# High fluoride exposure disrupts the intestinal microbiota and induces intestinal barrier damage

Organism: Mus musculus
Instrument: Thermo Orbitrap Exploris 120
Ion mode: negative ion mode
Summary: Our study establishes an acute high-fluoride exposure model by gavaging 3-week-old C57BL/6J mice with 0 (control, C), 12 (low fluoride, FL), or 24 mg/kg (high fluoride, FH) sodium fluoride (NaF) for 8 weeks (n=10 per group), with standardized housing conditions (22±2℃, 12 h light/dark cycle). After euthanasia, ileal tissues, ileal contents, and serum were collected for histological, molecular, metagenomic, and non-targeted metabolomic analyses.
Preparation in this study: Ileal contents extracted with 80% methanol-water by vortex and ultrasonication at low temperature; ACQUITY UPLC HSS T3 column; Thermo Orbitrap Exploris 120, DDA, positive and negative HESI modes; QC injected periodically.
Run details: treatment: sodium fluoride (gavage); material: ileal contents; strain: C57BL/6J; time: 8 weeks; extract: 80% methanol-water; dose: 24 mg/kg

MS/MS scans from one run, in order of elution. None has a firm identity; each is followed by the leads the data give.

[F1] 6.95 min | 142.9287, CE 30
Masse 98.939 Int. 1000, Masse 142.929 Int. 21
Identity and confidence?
Reads as inorganic or metal-containing ion. A better scan would help confirm this. (p = 0.78)

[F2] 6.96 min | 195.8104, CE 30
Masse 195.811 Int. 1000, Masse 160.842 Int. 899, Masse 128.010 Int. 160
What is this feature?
Reads as inorganic or metal-containing ion. A better scan would help confirm this. (p = 0.78)

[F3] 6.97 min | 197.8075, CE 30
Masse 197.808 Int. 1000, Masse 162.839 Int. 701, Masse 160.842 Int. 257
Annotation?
Reads as inorganic or metal-containing ion. (p = 0.65)

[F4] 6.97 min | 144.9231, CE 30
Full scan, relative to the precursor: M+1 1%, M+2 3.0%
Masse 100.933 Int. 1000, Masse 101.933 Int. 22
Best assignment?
Reads as inorganic or metal-containing ion. A better scan would help confirm this. (p = 0.78)

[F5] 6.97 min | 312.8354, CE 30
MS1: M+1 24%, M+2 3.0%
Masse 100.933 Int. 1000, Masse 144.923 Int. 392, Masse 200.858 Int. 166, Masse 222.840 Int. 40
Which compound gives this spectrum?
Reads as inorganic or metal-containing ion. (p = 0.80)

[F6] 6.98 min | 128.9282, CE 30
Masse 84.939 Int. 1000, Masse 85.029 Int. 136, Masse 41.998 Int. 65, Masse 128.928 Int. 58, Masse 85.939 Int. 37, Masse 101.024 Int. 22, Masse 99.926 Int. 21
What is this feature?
Reads as inorganic or metal-containing ion. (p = 0.80)

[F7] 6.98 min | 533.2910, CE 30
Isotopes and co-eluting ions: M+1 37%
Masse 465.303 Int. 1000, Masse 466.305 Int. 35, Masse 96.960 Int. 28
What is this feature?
Tentatively cholesterol sulfate, CC(C)CCCC(C)C1CCC2C3CC=C4CC(OS(=O)(=O)O)CCC4(C)C3CCC12C or a related isomer (C27H46O4S, [M-H+HCOONa]-). Another ion of the same compound would help confirm this. (p = 0.52).
Annotated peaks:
- 465.303 C27H45O4S- (loss of CHNaO2)

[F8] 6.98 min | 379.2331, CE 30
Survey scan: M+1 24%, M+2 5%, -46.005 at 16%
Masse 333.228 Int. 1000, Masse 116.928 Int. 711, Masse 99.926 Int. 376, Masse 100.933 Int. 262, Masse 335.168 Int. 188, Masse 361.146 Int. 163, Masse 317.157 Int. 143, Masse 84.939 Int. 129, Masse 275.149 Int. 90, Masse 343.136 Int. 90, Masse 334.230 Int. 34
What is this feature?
Best ion formula, uncertain: C18H35O8-. Another ion of the same compound would help confirm this.

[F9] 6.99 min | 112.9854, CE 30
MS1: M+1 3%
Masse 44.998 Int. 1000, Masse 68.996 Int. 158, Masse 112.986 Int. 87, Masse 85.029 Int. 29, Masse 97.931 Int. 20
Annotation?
Best ion formula, uncertain: C2F3O2-. Some main peaks are unassigned, so the spectrum may be mixed.

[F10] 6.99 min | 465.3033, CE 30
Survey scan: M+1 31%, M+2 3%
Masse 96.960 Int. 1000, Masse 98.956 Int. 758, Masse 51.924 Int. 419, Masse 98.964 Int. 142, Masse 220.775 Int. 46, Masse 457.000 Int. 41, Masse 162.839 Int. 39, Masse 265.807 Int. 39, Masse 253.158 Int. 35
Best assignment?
Tentatively cholesterol sulfate, CC(C)CCCC(C)C1CCC2C3CC=C4CC(OS(=O)(=O)O)CCC4(C)C3CCC12C or a related isomer (C27H46O4S, [M-H]-). Some main peaks are unassigned, so the spectrum may be mixed.

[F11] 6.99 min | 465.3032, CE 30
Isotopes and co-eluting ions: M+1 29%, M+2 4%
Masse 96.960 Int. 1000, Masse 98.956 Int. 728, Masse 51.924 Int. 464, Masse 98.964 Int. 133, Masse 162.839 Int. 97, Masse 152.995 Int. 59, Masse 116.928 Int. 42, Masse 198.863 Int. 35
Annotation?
Likely cholesterol sulfate, CC(C)CCCC(C)C1CCC2C3CC=C4CC(OS(=O)(=O)O)CCC4(C)C3CCC12C or a close isomer (C27H46O4S, [M-H]-). Some main peaks are unassigned, so the spectrum may be mixed.

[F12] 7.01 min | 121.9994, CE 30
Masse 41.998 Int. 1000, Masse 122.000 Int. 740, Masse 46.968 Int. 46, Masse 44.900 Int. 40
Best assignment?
Best ion formula, uncertain: C4N3O2-. A better scan would help confirm this.

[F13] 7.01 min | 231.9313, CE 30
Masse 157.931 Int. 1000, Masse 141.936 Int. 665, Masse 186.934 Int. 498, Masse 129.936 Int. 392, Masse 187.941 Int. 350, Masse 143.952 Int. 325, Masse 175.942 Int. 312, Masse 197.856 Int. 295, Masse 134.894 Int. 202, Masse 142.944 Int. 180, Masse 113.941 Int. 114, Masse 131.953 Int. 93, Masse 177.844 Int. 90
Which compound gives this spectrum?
Reads as inorganic or metal-containing ion. (p = 0.80)

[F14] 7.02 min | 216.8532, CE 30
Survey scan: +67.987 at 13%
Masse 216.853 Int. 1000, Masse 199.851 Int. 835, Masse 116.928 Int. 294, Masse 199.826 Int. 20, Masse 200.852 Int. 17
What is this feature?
Reads as inorganic or metal-containing ion. (p = 0.80)

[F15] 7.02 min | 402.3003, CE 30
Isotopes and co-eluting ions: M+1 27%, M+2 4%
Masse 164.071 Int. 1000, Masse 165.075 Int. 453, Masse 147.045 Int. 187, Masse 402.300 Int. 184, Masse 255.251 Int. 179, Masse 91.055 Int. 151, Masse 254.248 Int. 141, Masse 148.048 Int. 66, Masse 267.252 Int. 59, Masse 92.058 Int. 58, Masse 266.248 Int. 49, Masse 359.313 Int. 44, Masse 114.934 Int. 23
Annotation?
Best ion formula, uncertain: C25H40NO3-. The call may need more than this one scan. (p = 0.76).
Annotated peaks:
- 91.055 C7H7-
- 147.045 C9H7O2-
- 164.071 C9H10NO2-
- 254.248 C16H32NO- (loss of C9H8O2)
- 266.248 C17H32NO- (loss of C8H8O2)
- 402.300 C25H40NO3- precursor

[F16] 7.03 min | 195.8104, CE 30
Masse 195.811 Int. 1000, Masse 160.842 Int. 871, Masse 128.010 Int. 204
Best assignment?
Reads as inorganic or metal-containing ion. A better scan would help confirm this. (p = 0.78)

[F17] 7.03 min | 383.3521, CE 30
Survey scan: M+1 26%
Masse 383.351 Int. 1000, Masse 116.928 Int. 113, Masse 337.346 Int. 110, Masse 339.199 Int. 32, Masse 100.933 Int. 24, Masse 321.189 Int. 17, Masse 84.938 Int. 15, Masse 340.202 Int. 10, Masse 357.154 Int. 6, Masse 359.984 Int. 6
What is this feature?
Best ion formula, uncertain: C24H47O3-.

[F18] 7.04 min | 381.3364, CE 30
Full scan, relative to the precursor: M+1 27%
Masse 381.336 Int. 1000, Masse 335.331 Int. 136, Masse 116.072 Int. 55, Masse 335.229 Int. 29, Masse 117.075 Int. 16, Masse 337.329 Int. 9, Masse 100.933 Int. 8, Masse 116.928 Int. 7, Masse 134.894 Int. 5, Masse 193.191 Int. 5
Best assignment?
Best ion formula, uncertain: C24H45O3-. (p = 0.82).
Annotated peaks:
- 335.331 C23H43O- (loss of CH2O2)
- 381.336 C24H45O3- precursor

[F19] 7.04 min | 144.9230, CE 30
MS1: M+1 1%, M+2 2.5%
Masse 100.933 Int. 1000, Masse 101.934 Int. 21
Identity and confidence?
Reads as inorganic or metal-containing ion. A better scan would help confirm this. (p = 0.78)

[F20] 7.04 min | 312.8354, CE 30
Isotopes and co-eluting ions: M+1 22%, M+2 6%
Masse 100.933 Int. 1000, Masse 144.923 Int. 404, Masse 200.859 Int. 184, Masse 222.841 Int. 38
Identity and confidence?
Reads as inorganic or metal-containing ion. (p = 0.80)

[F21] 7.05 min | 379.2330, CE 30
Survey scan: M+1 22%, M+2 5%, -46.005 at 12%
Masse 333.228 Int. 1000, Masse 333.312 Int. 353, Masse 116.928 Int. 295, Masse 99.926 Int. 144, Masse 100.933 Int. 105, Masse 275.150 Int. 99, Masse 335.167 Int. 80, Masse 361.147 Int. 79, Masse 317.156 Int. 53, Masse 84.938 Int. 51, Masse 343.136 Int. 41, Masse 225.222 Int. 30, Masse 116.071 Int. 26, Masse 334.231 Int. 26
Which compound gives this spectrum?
Best ion formula, uncertain: C18H35O8-. Another ion of the same compound would help confirm this. (p = 0.83).
Annotated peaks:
- 275.150 C13H23O6- (loss of C5H12O2)
- 333.228 C17H33O6- (loss of CH2O2)

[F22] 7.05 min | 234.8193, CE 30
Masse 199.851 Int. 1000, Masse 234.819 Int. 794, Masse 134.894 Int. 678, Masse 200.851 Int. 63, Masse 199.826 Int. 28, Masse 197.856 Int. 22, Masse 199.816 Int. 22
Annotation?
Reads as inorganic or metal-containing ion. (p = 0.80)

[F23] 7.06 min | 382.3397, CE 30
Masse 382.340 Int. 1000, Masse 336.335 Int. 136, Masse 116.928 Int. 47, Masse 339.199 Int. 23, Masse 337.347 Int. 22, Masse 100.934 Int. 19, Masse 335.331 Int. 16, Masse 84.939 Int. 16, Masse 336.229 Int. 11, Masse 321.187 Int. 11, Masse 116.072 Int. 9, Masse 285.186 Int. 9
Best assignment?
Best ion formula, uncertain: C24H45O3-. What was isolated is the M+1 isotope of that ion.

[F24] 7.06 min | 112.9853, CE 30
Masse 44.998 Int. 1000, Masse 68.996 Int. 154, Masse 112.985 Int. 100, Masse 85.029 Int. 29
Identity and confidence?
Best ion formula, uncertain: C2F3O2-. Some main peaks are unassigned, so the spectrum may be mixed.

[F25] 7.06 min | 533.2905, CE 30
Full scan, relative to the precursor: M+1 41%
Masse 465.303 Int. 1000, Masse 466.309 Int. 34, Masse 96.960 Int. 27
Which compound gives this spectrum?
Tentatively cholesterol sulfate, CC(C)CCCC(C)C1CCC2C3CC=C4CC(OS(=O)(=O)O)CCC4(C)C3CCC12C or a related isomer (C27H46O4S, [M-H+HCOONa]-). Another ion of the same compound would help confirm this. (p = 0.63).
Annotated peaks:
- 465.303 C27H45O4S- (loss of CHNaO2)

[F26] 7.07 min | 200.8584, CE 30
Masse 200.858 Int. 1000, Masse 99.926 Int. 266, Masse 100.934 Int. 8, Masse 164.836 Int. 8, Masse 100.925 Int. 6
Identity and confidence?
Reads as inorganic or metal-containing ion. (p = 0.65)

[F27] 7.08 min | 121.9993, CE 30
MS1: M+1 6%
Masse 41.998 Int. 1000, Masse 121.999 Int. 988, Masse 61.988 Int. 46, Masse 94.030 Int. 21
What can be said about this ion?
Best ion formula, uncertain: C4N3O2-. A better scan would help confirm this.

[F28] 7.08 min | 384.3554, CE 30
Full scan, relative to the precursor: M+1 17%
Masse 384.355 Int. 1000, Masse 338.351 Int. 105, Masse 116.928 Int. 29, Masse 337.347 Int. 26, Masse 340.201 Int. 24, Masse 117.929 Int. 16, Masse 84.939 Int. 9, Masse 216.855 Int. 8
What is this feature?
Ion formula C24H47O3-; adduct and structure open. What was isolated is the M+1 isotope of that ion.

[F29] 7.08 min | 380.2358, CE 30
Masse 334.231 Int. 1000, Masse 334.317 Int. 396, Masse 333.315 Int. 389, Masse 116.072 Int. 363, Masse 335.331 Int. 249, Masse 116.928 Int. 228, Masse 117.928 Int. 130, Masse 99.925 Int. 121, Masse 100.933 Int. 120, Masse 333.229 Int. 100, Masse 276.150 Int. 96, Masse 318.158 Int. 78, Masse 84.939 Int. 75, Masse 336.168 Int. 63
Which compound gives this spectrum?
Losses from the precursor: CH2O2 to 334.231. Small ions: 116.072 C5H10NO2-.
